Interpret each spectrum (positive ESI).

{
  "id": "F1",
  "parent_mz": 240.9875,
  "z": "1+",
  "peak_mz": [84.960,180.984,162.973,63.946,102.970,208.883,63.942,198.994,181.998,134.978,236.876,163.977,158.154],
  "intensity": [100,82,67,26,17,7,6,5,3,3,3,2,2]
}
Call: Likely inorganic or metal-containing ion. Eluted at 1.7 min.

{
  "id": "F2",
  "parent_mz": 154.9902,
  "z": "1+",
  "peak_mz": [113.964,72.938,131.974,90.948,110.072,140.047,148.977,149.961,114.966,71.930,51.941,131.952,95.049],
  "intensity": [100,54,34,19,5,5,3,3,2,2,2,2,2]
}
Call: Likely inorganic or metal-containing ion. Eluted at 1.8 min.

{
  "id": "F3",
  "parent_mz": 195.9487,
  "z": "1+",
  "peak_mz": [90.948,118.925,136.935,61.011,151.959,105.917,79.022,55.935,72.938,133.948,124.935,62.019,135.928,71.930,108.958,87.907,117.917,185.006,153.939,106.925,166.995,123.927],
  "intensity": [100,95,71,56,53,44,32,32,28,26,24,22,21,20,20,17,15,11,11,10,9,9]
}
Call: Likely inorganic or metal-containing ion. Eluted at 1.8 min.

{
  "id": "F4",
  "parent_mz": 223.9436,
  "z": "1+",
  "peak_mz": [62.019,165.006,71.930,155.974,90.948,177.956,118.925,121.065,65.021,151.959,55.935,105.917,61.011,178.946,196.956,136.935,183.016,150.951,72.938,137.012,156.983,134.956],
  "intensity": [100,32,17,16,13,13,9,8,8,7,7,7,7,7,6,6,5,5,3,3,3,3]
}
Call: Likely inorganic or metal-containing ion. Eluted at 1.9 min.

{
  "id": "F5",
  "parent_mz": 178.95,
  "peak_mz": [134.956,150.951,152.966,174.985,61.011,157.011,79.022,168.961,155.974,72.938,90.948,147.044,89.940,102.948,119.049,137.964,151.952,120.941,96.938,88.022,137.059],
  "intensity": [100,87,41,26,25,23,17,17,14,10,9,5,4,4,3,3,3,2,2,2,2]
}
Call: Likely inorganic or metal-containing ion. Eluted at 1.8 min.

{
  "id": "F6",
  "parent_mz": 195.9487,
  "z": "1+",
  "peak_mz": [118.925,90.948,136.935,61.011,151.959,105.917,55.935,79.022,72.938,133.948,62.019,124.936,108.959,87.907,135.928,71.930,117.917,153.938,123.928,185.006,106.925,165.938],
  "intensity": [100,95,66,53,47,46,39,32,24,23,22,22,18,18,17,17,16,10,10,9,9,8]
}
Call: Likely inorganic or metal-containing ion. Eluted at 1.9 min.

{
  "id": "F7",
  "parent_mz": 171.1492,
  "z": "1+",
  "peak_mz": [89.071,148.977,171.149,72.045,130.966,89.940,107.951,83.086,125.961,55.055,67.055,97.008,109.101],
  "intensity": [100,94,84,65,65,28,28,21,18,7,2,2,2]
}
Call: Small ions: 89.071 C3H9N2O+, 83.086 C6H11+, 72.045 C3H6NO+, 55.055 C4H7+. Formula: undetermined. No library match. Eluted at 1.8 min.

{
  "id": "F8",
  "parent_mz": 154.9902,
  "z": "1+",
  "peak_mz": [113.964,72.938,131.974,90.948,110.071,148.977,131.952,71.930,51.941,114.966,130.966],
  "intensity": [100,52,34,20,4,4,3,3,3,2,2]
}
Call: Likely inorganic or metal-containing ion. Eluted at 1.7 min.

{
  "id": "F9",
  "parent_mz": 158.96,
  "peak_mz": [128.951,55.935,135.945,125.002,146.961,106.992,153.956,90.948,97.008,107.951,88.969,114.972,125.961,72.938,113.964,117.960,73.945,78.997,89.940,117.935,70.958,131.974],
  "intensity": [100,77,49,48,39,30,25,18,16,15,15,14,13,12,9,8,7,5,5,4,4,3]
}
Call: Likely inorganic or metal-containing ion. Eluted at 1.8 min.

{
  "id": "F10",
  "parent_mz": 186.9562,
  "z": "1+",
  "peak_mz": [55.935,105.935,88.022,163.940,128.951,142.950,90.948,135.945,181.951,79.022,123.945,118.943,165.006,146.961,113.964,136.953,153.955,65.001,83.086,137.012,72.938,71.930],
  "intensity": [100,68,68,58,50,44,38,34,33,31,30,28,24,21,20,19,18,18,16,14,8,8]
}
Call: Likely inorganic or metal-containing ion. Eluted at 1.8 min.

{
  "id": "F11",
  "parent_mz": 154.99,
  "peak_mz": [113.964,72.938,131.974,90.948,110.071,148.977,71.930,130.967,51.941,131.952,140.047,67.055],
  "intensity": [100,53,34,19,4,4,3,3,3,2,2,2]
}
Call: Likely inorganic or metal-containing ion. Eluted at 1.8 min.

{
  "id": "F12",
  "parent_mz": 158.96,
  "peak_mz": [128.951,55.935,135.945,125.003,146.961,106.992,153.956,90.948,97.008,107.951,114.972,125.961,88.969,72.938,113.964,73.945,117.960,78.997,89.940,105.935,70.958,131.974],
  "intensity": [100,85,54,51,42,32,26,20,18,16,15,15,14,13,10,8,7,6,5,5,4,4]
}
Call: Likely inorganic or metal-containing ion. Eluted at 1.8 min.

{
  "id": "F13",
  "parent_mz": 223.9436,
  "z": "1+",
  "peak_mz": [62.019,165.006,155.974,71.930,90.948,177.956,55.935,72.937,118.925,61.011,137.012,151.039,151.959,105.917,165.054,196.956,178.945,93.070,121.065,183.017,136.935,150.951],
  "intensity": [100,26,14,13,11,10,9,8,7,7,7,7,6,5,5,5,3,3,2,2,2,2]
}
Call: Likely inorganic or metal-containing ion. Eluted at 1.7 min.

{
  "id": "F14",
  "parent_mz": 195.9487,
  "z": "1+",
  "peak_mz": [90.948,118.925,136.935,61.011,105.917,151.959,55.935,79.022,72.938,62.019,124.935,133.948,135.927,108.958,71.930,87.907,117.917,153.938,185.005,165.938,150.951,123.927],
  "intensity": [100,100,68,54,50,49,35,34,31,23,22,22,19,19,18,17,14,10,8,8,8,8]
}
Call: Likely inorganic or metal-containing ion. Eluted at 1.7 min.

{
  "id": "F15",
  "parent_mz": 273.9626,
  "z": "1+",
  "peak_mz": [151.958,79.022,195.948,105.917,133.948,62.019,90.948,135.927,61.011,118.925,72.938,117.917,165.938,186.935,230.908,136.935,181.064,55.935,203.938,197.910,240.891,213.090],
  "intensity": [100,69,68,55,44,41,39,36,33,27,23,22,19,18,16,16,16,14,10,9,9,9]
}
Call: Likely inorganic or metal-containing ion. Eluted at 1.7 min.

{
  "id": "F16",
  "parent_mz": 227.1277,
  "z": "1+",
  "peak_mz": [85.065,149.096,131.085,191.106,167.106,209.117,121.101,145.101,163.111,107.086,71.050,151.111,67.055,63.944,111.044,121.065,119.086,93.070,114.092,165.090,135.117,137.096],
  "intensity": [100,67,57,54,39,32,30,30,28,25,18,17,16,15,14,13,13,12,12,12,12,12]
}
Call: Small ions: 137.096 C9H13O+, 121.065 C8H9O+, 119.086 C9H11+, 111.044 C6H7O2+, 107.086 C8H11+, 93.070 C7H9+, 85.065 C5H9O+, 71.050 C4H7O+, 67.055 C5H7+. Formula: undetermined. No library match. Eluted at 1.8 min.

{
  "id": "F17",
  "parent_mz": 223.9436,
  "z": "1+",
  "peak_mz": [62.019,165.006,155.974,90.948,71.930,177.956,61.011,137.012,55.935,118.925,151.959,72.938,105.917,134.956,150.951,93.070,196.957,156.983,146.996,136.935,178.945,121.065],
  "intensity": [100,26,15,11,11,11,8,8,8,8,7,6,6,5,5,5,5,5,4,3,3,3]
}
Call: Likely inorganic or metal-containing ion. Eluted at 1.8 min.

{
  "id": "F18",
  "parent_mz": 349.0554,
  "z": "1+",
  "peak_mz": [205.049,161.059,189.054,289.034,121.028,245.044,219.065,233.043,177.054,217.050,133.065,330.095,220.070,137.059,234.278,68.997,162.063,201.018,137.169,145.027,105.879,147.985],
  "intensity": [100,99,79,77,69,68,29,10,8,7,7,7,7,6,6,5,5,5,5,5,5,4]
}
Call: Formula: undetermined. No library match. Eluted at 1.8 min.

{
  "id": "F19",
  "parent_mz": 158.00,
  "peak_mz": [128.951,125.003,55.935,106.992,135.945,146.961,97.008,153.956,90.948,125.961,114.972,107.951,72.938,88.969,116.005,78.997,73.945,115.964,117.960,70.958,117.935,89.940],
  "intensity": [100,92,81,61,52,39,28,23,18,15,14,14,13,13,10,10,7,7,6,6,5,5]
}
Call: Likely inorganic or metal-containing ion. Eluted at 1.7 min.

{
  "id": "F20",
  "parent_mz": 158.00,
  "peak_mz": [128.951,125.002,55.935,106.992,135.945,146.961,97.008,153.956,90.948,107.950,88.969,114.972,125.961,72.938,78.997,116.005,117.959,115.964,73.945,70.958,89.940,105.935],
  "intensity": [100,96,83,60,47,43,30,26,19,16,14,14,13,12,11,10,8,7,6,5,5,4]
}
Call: Likely inorganic or metal-containing ion. Eluted at 1.8 min.

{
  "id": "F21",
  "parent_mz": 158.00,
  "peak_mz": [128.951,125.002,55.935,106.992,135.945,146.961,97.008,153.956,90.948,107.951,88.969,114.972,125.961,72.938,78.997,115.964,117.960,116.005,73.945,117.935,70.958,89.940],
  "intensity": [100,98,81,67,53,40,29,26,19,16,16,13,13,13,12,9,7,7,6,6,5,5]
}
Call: Likely inorganic or metal-containing ion. Eluted at 1.8 min.

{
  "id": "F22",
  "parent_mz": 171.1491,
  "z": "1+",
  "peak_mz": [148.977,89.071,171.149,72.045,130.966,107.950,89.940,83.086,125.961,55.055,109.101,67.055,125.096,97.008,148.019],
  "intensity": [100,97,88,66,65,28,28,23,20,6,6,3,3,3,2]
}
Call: Small ions: 109.101 C8H13+, 89.071 C3H9N2O+, 83.086 C6H11+, 72.045 C3H6NO+, 55.055 C4H7+. Formula: undetermined. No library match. Eluted at 1.7 min.

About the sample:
Source: Euphorbiaceae
Instrument: Q-Exactive Plus
Study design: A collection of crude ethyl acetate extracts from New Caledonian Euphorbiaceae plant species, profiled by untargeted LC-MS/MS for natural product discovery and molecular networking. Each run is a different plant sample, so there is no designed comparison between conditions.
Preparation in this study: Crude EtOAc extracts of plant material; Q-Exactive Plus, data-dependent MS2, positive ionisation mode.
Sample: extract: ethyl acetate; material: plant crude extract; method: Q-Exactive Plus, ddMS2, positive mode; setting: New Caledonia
Study: New Caledonian Euphorbiaceae part1
